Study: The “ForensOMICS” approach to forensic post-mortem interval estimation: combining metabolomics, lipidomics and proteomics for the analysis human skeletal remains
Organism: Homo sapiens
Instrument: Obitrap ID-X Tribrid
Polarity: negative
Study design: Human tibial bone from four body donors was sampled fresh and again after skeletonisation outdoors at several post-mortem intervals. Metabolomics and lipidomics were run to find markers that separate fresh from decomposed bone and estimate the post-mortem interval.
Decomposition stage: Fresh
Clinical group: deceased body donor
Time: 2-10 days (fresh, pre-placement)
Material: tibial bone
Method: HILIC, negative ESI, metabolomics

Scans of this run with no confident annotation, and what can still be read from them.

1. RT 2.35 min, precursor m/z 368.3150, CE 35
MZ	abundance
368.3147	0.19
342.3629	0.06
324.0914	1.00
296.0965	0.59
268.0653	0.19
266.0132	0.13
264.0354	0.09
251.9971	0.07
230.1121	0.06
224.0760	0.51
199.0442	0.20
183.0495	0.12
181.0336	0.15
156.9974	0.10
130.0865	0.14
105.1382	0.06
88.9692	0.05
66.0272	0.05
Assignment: Composition C22H42NO3-; not identified further. A better scan would help confirm this. Much of the strong signal is not assigned to this ion. The spectrum may be mixed.

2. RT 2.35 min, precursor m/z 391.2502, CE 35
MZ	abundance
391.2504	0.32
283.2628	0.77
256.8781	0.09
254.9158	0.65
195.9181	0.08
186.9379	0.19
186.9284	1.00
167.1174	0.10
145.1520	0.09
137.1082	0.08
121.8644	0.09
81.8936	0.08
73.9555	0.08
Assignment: Ion formula probably C20H39O5S-. A better scan would help confirm this. Much of the strong signal is not assigned to this ion. The spectrum may be mixed.

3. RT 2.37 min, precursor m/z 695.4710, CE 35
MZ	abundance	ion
695.4710	1.00	precursor
632.4277	0.18
477.9262	0.17
434.0325	0.17
401.6771	0.17
281.2468	0.27	C18H33O2-
251.1853	0.18	C12H27O5-
187.0966	0.36	C9H15O4-
125.0963	0.29	C8H13O-
107.0294	0.18
106.0525	0.28
Assignment: Ion formula probably C39H67O10-.

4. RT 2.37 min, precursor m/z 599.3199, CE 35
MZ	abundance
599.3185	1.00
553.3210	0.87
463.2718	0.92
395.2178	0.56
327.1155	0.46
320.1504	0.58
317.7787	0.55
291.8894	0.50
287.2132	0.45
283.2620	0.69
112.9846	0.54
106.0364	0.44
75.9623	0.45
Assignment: Ion formula probably C27H52O12P-. A better scan would help confirm this.

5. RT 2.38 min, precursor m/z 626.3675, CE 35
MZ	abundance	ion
585.2063	0.18
582.2308	0.18
580.2581	0.17
423.6888	0.16
327.2312	1.00
283.2417	0.43	C21H31-
191.2352	0.16
131.9629	0.16
100.9328	0.14
Assignment: Ion formula probably C29H57NO11P-. This ion alone may not settle the call.

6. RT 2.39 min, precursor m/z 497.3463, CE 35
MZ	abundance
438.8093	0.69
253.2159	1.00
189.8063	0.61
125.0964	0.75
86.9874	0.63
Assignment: Composition C28H49O7-; not identified further. A better scan would help confirm this. Much of the strong signal is not assigned to this ion.

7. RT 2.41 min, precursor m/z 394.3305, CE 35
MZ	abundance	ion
394.3307	1.00	precursor
326.9573	0.11
307.0278	0.09
232.7764	0.09
130.0866	0.67	C6H12NO2-
84.0290	0.10
Assignment: Ion formula probably C24H44NO3-. Likely class: Carboxylic acids and derivatives. The spectrum may be mixed.

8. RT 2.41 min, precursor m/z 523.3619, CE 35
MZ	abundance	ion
523.3621	0.56	precursor
455.2914	0.26
394.8664	0.25
279.2738	0.33
279.2312	1.00	C18H31O2-
261.1327	0.33	C12H21O6-
187.0966	0.33	C9H15O4-
141.9914	0.25
125.0963	0.36	C8H13O-
112.8585	0.23
Assignment: Ion formula probably C30H51O7-.

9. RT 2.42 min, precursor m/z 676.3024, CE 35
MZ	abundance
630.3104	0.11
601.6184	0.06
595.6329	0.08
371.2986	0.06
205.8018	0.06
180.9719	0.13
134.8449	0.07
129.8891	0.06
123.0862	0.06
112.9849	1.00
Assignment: Ranked ion formulas (unconfirmed): C38H44F2N3O4S- (63% of fragment height).

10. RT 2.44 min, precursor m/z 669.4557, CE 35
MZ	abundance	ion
669.4559	1.00	precursor
602.8871	0.07
533.7524	0.07
507.2557	0.09
499.3611	0.10	C28H51O7-
326.3899	0.08
293.9348	0.07
261.1330	0.12	C12H21O6-
255.2319	0.26	C16H31O2-
243.1216	0.08	C12H19O5-
193.8120	0.07
187.0966	0.25	C9H15O4-
125.0964	0.28	C8H13O-
83.0577	0.08
Assignment: Ion formula probably C37H65O10-.

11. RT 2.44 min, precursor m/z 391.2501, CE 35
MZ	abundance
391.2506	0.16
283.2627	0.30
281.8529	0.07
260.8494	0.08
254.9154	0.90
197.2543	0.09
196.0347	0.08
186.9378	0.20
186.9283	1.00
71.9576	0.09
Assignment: Ion formula probably C20H39O5S-. A better scan would help confirm this. Much of the strong signal is not assigned to this ion. The spectrum may be mixed.

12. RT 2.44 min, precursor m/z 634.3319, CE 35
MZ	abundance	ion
400.3300	0.14
367.9871	0.13
266.9861	0.12
178.9261	0.13
133.0461	0.12
112.9849	1.00	C2H2NaO4-
90.0022	0.13
Assignment: Ion formula probably C28H54NNaO11P-. This ion alone may not settle the call.

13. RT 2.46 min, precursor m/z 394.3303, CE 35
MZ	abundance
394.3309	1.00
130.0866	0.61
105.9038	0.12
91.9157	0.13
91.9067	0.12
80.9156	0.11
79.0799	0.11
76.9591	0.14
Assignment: Composition C24H44NO3-; not identified further. A better scan would help confirm this. The spectrum may be mixed.

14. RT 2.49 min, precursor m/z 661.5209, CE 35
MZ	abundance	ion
615.3951	0.04
483.2951	0.02
329.2470	1.00	C22H33O2-
285.2573	0.06	C21H33-
Assignment: C44H69O4-; most likely C44H70O4 as [M-H]-. No structure assigned. A better scan would help confirm this.
Ranked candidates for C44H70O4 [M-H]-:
CCC=CCC=CCC=CCC=CCC=CCCCCCC(=O)OC(C=CCC=CCC=CCCCCC)CCCCCCCC(=O)O 0.30
CCC=CCC=CCC=CCC=CCC=CCCCCCC(=O)OC(CCCCCCC=CCC=CCC=CCCCCC)CC(=O)O (in silico) 0.04
something else 0.66

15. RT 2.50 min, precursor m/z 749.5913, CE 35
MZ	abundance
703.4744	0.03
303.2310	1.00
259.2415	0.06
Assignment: Ranked ion formulas (unconfirmed): C45H81O8- (69% of fragment height). The first would be C45H82O8 as [M-H]-. Assuming C45H81O8-: fragment formulas: 303.2310 C20H31O2-, 259.2415 C19H31-.
